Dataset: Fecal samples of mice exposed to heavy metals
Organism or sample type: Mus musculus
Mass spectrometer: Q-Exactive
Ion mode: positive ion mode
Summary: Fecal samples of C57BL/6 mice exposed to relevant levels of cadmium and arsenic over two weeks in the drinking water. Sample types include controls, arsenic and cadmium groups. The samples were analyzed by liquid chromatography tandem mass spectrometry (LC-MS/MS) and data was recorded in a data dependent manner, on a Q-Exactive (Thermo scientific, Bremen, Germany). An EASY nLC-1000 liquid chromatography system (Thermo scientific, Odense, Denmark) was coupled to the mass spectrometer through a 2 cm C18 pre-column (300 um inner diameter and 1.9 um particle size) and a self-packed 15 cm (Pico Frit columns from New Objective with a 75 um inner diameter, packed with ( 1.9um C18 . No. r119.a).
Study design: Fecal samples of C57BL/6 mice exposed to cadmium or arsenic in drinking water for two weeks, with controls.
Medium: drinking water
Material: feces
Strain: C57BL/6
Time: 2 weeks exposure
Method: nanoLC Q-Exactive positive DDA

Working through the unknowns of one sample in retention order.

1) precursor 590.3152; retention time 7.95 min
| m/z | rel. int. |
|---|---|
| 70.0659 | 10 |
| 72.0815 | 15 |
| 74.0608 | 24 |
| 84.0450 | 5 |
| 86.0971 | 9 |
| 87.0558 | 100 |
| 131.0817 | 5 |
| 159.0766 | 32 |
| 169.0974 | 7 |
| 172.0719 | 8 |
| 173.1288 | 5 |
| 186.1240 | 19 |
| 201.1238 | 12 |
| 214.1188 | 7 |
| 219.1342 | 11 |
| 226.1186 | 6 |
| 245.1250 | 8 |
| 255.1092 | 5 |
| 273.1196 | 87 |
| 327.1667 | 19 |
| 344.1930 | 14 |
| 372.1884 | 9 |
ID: Low-mass fragments fit 172.0719 C6H10N3O3+, 159.0766 C6H11N2O3+, 87.0558 C3H7N2O+, 86.0971 C5H12N+, 74.0608 C3H8NO+, 72.0815 C4H10N+, 70.0659 C4H8N+.

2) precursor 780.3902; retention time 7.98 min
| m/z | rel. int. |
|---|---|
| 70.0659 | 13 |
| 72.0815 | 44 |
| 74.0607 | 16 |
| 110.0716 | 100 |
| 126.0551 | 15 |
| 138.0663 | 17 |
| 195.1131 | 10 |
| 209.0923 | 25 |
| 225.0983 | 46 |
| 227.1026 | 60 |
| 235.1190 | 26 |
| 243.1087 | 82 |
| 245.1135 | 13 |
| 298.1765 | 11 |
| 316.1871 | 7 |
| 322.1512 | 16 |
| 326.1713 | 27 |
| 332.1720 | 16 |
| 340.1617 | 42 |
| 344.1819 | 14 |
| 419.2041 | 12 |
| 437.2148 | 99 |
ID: Best ion formula, uncertain: C34H54N9O12+. (p = 0.69).
Chance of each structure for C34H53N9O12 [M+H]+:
  CC(=O)NC(C(=O)NC(C(=O)NC(C(=O)N1CCCC1C(=O)N1CCCC1C(=O)NC(Cc1cnc[nH]1)C(=O)NC(CO)C(=O)O)C(C)C)C(C)O)C(C)O (in silico): 0.16
  something else: 0.84
Fragment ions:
  70.0659: C4H8N+
  72.0815: C4H10N+
  74.0607: C3H8NO+
  110.0716: C5H8N3+
  126.0551: C6H8NO2+
  138.0663: C6H8N3O+
  195.1131: C10H15N2O2+
  209.0923: C10H13N2O3+
  227.1026: C10H15N2O4+
  298.1765: C14H24N3O4+

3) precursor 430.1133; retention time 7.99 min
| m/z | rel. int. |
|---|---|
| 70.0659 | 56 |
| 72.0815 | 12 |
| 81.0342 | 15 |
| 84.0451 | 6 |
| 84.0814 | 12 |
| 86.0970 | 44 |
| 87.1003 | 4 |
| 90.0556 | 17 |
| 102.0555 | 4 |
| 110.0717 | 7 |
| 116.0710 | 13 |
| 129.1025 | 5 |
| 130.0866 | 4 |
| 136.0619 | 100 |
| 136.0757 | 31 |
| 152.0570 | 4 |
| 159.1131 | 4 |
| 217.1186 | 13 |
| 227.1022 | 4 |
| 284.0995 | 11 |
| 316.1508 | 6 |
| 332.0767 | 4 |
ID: Best ion formula, uncertain: C15H21N5O8P+. (p = 0.70).
Fragment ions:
  70.0659: C4H8N+
  72.0815: C4H10N+
  81.0342: C5H5O+
  84.0451: C4H6NO+
  84.0814: C5H10N+
  86.0970: C5H12N+
  90.0556: C3H8NO2+
  102.0555: C4H8NO2+
  110.0717: C5H8N3+
  116.0710: C5H10NO2+
  129.1025: C6H13N2O+
  217.1186: C9H17N2O4+
  284.0995: C10H14N5O5+ loss of C5H7O3P

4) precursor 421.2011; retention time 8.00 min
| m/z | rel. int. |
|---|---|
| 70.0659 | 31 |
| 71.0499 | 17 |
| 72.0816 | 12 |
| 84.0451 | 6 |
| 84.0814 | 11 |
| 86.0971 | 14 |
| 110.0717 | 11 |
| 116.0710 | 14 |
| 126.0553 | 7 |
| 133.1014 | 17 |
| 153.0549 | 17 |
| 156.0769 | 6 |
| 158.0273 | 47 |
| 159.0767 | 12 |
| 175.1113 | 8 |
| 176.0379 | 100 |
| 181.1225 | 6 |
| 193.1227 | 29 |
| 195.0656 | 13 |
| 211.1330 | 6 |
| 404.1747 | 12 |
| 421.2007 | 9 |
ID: Best ion formula, uncertain: C22H25N6O3+. This ion alone may not settle the call. (p = 0.54).
Fragment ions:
  70.0659: C4H8N+
  71.0499: C4H7O+
  72.0816: C4H10N+
  84.0451: C4H6NO+
  84.0814: C5H10N+
  86.0971: C5H12N+
  110.0717: C5H8N3+
  116.0710: C5H10NO2+
  126.0553: C6H8NO2+
  133.1014: C10H13+
  153.0549: C8H9O3+
  156.0769: C6H10N3O2+
  159.0767: C6H11N2O3+
  181.1225: C11H17O2+
  193.1227: C12H17O2+
  195.0656: C8H9N3O3+•
  211.1330: C12H19O3+
  404.1747: C22H22N5O3+ loss of NH3
  421.2007: C22H25N6O3+ precursor

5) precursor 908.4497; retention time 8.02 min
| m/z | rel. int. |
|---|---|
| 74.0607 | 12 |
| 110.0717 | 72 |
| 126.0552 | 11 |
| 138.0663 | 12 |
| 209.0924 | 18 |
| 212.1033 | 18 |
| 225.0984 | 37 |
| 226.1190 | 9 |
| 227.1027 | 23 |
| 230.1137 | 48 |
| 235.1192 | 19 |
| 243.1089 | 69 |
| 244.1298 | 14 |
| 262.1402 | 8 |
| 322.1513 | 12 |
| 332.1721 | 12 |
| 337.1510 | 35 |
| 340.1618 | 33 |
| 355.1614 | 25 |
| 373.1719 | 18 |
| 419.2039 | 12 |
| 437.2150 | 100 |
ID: Low-mass fragments fit 138.0663 C6H8N3O+, 74.0607 C3H8NO+.

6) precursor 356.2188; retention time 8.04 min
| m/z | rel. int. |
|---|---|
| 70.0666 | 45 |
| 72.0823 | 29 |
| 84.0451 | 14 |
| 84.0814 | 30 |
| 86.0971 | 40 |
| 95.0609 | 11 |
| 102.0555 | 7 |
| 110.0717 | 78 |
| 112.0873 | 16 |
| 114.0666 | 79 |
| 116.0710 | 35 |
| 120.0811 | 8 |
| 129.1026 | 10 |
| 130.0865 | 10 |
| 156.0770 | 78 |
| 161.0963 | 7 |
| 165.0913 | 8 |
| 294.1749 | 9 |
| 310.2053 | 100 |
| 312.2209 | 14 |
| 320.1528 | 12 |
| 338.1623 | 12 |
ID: Low-mass fragments fit 156.0770 C6H10N3O2+, 120.0811 C8H10N+, 116.0710 C5H10NO2+, 114.0666 C4H8N3O+, 102.0555 C4H8NO2+, 95.0609 C5H7N2+, 86.0971 C5H12N+, 84.0814 C5H10N+, 84.0451 C4H6NO+. Possible markers: 86.0971 (leucine or isoleucine immonium), 84.0814 (lysine or pipecolate immonium).

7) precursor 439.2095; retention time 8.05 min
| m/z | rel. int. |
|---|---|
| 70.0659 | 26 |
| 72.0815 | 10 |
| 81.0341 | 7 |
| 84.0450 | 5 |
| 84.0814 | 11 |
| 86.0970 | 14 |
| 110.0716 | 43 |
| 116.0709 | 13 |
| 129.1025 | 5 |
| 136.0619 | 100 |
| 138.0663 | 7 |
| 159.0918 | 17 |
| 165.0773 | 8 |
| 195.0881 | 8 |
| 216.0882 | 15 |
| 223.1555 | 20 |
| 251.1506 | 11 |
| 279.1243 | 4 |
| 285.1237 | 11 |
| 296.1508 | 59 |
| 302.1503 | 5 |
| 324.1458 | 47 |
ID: [M+H]+ of C22H26N6O4; probably NC(Cc1cnc[nH]1)C(=O)NC(Cc1c[nH]c2ccccc12)C(=O)N1CCCC1C(=O)O or a near isomer. Class: Carboxylic acids and derivatives. (p = 0.73).
Chance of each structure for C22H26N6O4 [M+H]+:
  NC(Cc1cnc[nH]1)C(=O)NC(Cc1c[nH]c2ccccc12)C(=O)N1CCCC1C(=O)O: 0.73
  NC(Cc1c[nH]c2ccccc12)C(=O)NC(Cc1cnc[nH]1)C(=O)N1CCCC1C(=O)O: 0.05
  something else: 0.22
Fragment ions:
  70.0659: C4H8N+
  72.0815: C4H10N+
  81.0341: C5H5O+
  84.0450: C4H6NO+
  84.0814: C5H10N+
  86.0970: C5H12N+
  110.0716: C5H8N3+
  116.0709: C5H10NO2+
  129.1025: C6H13N2O+
  159.0918: C10H11N2+
  165.0773: C7H9N4O+
  195.0881: C8H11N4O2+
  216.0882: C10H10N5O+
  223.1555: C11H19N4O+
  251.1506: C12H19N4O2+ loss of C10H8N2O2
  279.1243: C16H15N4O+ loss of C6H12N2O3
  285.1237: C16H17N2O3+ loss of C6H10N4O
  296.1508: C16H18N5O+ loss of C6H9NO3
  302.1503: C16H20N3O3+ loss of C6H7N3O
  324.1458: C17H18N5O2+ loss of C5H9NO2

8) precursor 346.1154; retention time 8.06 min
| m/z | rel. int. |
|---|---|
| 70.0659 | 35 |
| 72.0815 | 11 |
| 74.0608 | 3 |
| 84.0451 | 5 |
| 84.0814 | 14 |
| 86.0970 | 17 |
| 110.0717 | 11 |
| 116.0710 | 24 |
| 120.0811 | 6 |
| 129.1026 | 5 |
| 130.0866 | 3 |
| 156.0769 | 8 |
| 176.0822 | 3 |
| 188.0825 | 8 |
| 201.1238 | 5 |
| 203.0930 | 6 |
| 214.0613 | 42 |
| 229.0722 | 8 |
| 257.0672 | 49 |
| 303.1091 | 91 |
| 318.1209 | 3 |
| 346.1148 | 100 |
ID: Formula candidates: C15H16N5O5+ (score 0.21, explains 97%). Low-mass fragments fit 156.0769 C6H10N3O2+, 120.0811 C8H10N+, 116.0710 C5H10NO2+, 86.0970 C5H12N+, 84.0814 C5H10N+, 84.0451 C4H6NO+, 72.0815 C4H10N+, 70.0659 C4H8N+. Possible markers: 86.0970 (leucine or isoleucine immonium), 84.0814 (lysine or pipecolate immonium), 70.0659 (proline immonium).

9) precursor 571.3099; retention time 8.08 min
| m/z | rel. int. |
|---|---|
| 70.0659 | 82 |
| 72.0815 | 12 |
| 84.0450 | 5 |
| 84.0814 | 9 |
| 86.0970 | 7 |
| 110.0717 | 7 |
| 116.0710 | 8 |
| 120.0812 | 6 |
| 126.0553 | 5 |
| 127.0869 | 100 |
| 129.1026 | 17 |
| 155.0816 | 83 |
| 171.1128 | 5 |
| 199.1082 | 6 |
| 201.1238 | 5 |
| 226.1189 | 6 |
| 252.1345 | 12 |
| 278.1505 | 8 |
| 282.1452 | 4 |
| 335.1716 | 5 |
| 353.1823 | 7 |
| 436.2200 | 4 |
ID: Likely formula C25H42N6O9 ([M+H]+, ion C25H43N6O9+). (p = 0.83).
Chance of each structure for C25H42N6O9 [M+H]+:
  CC(C)C(NC(=O)C(NC(=O)C(NC(=O)C1CCCN1C(=O)C1CCCN1C(=O)CN)C(C)O)C(C)O)C(=O)O (in silico): 0.15
  something else: 0.85
Fragment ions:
  70.0659: C4H8N+
  72.0815: C4H10N+
  84.0450: C4H6NO+
  84.0814: C5H10N+
  86.0970: C5H12N+
  110.0717: C5H8N3+
  116.0710: C5H10NO2+
  120.0812: C8H10N+
  126.0553: C6H8NO2+
  127.0869: C6H11N2O+
  129.1026: C6H13N2O+
  155.0816: C7H11N2O2+
  171.1128: C8H15N2O2+
  199.1082: C9H15N2O3+
  201.1238: C9H17N2O3+
  226.1189: C10H16N3O3+
  252.1345: C12H18N3O3+
  278.1505: C14H20N3O3+
  282.1452: C13H20N3O4+
  436.2200: C20H30N5O6+ loss of C5H13NO3

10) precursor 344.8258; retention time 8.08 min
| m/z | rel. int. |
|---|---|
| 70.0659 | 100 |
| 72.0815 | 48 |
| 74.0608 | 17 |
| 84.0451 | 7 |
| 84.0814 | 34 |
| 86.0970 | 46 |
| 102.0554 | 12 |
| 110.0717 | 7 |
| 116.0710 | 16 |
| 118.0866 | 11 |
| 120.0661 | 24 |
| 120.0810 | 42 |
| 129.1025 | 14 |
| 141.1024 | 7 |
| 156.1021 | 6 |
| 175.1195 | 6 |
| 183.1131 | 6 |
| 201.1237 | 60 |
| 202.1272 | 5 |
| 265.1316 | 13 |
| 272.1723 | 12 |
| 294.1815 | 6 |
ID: Low-mass fragments fit 120.0810 C8H10N+, 120.0661 C4H10NO3+, 118.0866 C5H12NO2+, 116.0710 C5H10NO2+, 102.0554 C4H8NO2+, 86.0970 C5H12N+, 84.0814 C5H10N+, 84.0451 C4H6NO+, 74.0608 C3H8NO+, 72.0815 C4H10N+, 70.0659 C4H8N+. Possible markers: 120.0810 (phenylalanine immonium), 86.0970 (leucine or isoleucine immonium), 84.0814 (lysine or pipecolate immonium).

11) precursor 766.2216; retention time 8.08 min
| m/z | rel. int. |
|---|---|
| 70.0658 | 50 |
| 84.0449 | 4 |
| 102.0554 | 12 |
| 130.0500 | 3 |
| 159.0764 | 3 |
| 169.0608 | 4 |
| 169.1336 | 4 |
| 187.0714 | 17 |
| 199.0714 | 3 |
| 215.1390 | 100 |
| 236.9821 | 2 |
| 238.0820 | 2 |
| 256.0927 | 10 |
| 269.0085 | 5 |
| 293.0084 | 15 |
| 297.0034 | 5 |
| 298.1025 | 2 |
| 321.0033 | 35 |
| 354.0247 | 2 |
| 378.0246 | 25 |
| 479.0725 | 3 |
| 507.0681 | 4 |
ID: Low-mass fragments fit 102.0554 C4H8NO2+, 70.0658 C4H8N+. Possible markers: 70.0658 (proline immonium).

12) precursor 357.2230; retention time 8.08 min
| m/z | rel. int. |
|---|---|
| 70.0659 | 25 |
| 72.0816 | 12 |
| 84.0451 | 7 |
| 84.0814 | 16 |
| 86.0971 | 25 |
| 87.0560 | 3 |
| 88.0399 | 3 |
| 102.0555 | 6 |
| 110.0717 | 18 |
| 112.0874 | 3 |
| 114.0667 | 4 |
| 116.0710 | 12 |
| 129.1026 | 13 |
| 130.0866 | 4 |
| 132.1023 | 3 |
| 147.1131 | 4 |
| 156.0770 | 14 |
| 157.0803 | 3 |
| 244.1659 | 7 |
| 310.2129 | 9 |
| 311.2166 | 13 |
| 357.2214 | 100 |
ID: Formula candidates: C15H29N6O4+ (score 0.08, explains 91%). Low-mass fragments fit 156.0770 C6H10N3O2+, 147.1131 C6H15N2O2+, 116.0710 C5H10NO2+, 102.0555 C4H8NO2+, 88.0399 C3H6NO2+, 87.0560 C3H7N2O+, 86.0971 C5H12N+, 84.0814 C5H10N+, 84.0451 C4H6NO+, 72.0816 C4H10N+, 70.0659 C4H8N+. Possible markers: 86.0971 (leucine or isoleucine immonium), 84.0814 (lysine or pipecolate immonium), 84.0451 (glutamate or glutamine fragment).

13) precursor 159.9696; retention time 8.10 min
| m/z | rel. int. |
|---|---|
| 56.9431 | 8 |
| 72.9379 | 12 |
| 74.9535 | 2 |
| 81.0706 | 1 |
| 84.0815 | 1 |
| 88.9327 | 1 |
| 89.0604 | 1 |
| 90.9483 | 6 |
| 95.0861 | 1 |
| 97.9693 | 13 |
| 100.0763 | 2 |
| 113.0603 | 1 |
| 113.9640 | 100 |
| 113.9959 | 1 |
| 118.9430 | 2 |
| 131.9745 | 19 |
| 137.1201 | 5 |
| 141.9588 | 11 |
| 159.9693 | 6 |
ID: Likely inorganic or metal-containing ion. (p = 0.80)

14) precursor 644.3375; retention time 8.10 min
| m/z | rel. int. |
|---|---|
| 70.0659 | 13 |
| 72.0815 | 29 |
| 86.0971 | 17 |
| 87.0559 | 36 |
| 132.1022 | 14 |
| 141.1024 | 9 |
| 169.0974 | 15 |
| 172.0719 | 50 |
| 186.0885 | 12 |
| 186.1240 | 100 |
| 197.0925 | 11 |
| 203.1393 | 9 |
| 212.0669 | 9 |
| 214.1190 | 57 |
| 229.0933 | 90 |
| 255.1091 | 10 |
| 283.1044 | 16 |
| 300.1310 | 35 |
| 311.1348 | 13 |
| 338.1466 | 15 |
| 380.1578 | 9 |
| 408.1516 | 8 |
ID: Likely formula C26H45N9O10 ([M+H]+, ion C26H46N9O10+). (p = 0.87).
Fragment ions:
  70.0659: C4H8N+
  72.0815: C4H10N+
  86.0971: C5H12N+
  87.0559: C3H7N2O+
  132.1022: C6H14NO2+
  141.1024: C7H13N2O+
  169.0974: C8H13N2O2+
  172.0719: C6H10N3O3+
  186.0885: C7H12N3O3+
  186.1240: C8H16N3O2+
  197.0925: C9H13N2O3+
  203.1393: C9H19N2O3+
  212.0669: C8H10N3O4+
  214.1190: C9H16N3O3+

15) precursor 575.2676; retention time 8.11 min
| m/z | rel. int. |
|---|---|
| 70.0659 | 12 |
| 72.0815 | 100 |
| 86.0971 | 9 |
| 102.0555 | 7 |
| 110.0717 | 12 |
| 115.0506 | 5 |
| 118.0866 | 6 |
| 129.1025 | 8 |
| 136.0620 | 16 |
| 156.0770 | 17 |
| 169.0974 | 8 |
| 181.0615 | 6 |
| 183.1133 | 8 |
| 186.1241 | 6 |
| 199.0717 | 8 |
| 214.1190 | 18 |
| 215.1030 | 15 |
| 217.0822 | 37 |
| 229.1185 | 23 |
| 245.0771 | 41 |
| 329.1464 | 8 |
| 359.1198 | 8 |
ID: Best ion formula, uncertain: C23H39N6O11+. (p = 0.63).
Fragment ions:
  70.0659: C4H8N+
  72.0815: C4H10N+
  86.0971: C5H12N+
  102.0555: C4H8NO2+
  110.0717: C5H8N3+
  115.0506: C4H7N2O2+
  118.0866: C5H12NO2+
  129.1025: C6H13N2O+
  156.0770: C6H10N3O2+
  169.0974: C8H13N2O2+
  181.0615: C8H9N2O3+
  183.1133: C9H15N2O2+
  186.1241: C8H16N3O2+
  199.0717: C8H11N2O4+
  214.1190: C9H16N3O3+
  215.1030: C9H15N2O4+
  217.0822: C8H13N2O5+
  229.1185: C10H17N2O4+
  245.0771: C9H13N2O6+
  359.1198: C13H19N4O8+

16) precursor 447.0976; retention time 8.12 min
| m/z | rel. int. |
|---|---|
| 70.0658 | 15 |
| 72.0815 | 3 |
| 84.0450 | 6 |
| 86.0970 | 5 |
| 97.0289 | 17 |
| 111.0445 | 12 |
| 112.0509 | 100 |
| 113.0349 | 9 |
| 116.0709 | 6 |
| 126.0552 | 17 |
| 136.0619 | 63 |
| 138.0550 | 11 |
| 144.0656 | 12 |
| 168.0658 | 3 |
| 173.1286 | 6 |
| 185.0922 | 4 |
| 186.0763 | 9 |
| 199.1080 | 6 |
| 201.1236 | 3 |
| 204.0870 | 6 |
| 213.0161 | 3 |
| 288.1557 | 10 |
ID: Formula candidates: C19H19N4O7S+ (score 0.23, explains 95%). Low-mass fragments fit 144.0656 C6H10NO3+, 116.0709 C5H10NO2+, 113.0349 C4H5N2O2+, 112.0509 C4H6N3O+, 97.0289 C5H5O2+, 84.0450 C4H6NO+, 70.0658 C4H8N+.

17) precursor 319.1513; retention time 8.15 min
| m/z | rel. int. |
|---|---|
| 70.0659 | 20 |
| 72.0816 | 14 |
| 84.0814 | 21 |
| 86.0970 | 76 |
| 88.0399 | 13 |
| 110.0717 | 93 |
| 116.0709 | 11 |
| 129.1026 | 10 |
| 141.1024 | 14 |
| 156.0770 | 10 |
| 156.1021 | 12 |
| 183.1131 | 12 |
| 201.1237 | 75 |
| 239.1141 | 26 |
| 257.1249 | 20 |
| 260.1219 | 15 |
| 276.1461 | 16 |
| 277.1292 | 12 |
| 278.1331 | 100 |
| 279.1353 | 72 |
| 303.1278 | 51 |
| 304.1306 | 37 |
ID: Best ion formula, uncertain: C14H19N6O3+. A better scan would help confirm this. (p = 0.75).
Fragment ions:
  70.0659: C4H8N+
  72.0816: C4H10N+
  84.0814: C5H10N+
  86.0970: C5H12N+
  88.0399: C3H6NO2+
  110.0717: C5H8N3+
  116.0709: C5H10NO2+
  129.1026: C6H13N2O+ loss of C8H6N4O2
  141.1024: C7H13N2O+ loss of C7H6N4O2
  156.0770: C6H10N3O2+ loss of C8H9N3O
  156.1021: C8H14NO2+ loss of C6H5N5O
  183.1131: C9H15N2O2+ loss of C5H4N4O
  239.1141: C10H15N4O3+ loss of C4H4N2
  276.1461: C13H18N5O2+ loss of HNCO
  277.1292: C13H17N4O3+ loss of CH2N2
  279.1353: C12H17N5O3+•
  304.1306: C13H16N6O3+•

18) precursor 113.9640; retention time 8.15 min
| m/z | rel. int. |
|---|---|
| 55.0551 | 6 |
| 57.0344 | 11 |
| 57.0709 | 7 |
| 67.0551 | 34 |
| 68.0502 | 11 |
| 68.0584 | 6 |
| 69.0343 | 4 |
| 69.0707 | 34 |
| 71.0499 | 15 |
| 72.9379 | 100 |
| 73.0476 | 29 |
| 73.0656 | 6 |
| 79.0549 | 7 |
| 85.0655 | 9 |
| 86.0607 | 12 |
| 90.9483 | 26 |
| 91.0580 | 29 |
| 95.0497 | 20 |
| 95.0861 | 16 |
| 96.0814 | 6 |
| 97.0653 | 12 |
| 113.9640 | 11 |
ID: Likely iron adduct ion: FeC2H4NO+. A better scan would help confirm this. (p = 0.95)

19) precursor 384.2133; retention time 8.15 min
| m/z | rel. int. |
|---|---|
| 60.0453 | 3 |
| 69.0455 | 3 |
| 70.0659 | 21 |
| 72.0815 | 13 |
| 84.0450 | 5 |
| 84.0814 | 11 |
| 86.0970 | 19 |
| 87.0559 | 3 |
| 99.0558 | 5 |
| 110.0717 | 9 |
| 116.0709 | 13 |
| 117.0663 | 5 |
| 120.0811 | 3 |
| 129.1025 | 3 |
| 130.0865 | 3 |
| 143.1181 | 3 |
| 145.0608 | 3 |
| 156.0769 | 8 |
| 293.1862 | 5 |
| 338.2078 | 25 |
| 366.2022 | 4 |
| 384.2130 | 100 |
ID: [M+H]+ of C18H29N3O6; a weak lead is CCCNC(=O)C1OC1C(=O)NC(C(=O)N1CCCC1C(=O)O)C(C)CC or something close to it. (p = 0.50).
Chance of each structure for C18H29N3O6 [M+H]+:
  CCCNC(=O)C1OC1C(=O)NC(C(=O)N1CCCC1C(=O)O)C(C)CC: 0.15
  something else: 0.85
Fragment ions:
  60.0453: C2H6NO+
  69.0455: C3H5N2+
  70.0659: C4H8N+
  72.0815: C4H10N+
  84.0450: C4H6NO+
  84.0814: C5H10N+
  86.0970: C5H12N+
  87.0559: C3H7N2O+
  99.0558: C4H7N2O+
  110.0717: C5H8N3+
  116.0709: C5H10NO2+
  117.0663: C4H9N2O2+
  120.0811: C8H10N+
  129.1025: C6H13N2O+
  130.0865: C6H12NO2+
  143.1181: C7H15N2O+
  145.0608: C5H9N2O3+
  156.0769: C6H10N3O2+
  293.1862: C16H25N2O3+ loss of C2H5NO3
  338.2078: C17H28N3O4+ loss of CH2O2
  366.2022: C18H28N3O5+ loss of H2O
  384.2130: C18H30N3O6+ precursor

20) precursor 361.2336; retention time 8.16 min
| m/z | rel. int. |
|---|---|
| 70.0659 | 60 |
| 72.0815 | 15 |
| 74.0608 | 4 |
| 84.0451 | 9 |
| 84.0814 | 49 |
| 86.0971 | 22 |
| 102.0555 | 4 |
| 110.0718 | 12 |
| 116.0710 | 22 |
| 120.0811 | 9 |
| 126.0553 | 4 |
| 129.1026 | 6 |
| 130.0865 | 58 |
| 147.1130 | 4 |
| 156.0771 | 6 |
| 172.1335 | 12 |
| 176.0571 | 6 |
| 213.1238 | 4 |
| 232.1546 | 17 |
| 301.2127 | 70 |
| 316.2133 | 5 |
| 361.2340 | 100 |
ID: Likely formula C17H32N2O6 ([M+H]+, ion C17H33N2O6+). (p = 0.77).
Fragment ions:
  70.0659: C4H8N+
  72.0815: C4H10N+
  74.0608: C3H8NO+
  84.0451: C4H6NO+
  84.0814: C5H10N+
  86.0971: C5H12N+
  102.0555: C4H8NO2+
  116.0710: C5H10NO2+
  120.0811: C8H10N+
  126.0553: C6H8NO2+
  129.1026: C6H13N2O+
  130.0865: C6H12NO2+
  147.1130: C6H15N2O2+
  172.1335: C9H18NO2+ loss of C8H15NO4
  213.1238: C10H17N2O3+ loss of C7H16O3
  232.1546: C11H22NO4+ loss of C6H11NO2
  301.2127: C15H29N2O4+ loss of C2H4O2
  316.2133: C16H30NO5+ loss of CH3NO
  361.2340: C17H33N2O6+ precursor

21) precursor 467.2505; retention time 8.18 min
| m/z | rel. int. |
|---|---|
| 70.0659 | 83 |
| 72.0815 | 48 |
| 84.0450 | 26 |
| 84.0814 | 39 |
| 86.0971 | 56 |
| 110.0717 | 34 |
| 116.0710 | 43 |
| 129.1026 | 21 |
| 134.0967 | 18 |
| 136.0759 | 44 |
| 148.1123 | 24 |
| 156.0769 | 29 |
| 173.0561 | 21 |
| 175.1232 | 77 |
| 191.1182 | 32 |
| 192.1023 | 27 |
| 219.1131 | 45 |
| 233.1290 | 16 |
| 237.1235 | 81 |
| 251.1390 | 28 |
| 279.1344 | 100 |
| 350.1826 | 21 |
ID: Best ion formula, uncertain: C22H35N4O7+. (p = 0.56).
Fragment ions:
  70.0659: C4H8N+
  72.0815: C4H10N+
  84.0450: C4H6NO+
  84.0814: C5H10N+
  86.0971: C5H12N+
  110.0717: C5H8N3+
  116.0710: C5H10NO2+
  129.1026: C6H13N2O+
  134.0967: C9H12N+
  136.0759: C8H10NO+
  148.1123: C10H14N+
  156.0769: C6H10N3O2+
  173.0561: C6H9N2O4+
  175.1232: C11H15N2+
  191.1182: C11H15N2O+
  192.1023: C11H14NO2+
  219.1131: C12H15N2O2+
  233.1290: C13H17N2O2+
  237.1235: C12H17N2O3+
  251.1390: C13H19N2O3+
  279.1344: C14H19N2O4+ loss of C8H16N2O3

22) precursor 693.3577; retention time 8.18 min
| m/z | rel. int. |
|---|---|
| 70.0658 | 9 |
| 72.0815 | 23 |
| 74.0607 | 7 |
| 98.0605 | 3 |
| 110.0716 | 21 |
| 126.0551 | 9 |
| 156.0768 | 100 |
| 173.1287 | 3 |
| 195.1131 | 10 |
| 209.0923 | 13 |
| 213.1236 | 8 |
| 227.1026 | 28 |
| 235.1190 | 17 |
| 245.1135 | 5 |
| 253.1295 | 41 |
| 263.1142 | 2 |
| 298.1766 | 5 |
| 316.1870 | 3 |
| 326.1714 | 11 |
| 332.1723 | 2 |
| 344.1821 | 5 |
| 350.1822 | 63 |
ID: Best ion formula, uncertain: C31H49N8O10+. (p = 0.82).
Fragment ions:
  70.0658: C4H8N+
  72.0815: C4H10N+
  74.0607: C3H8NO+
  110.0716: C5H8N3+
  126.0551: C6H8NO2+
  156.0768: C6H10N3O2+
  195.1131: C10H15N2O2+
  209.0923: C10H13N2O3+
  213.1236: C10H17N2O3+
  227.1026: C10H15N2O4+
  245.1135: C10H17N2O5+
  298.1766: C14H24N3O4+
  326.1714: C15H24N3O5+
  344.1821: C15H26N3O6+
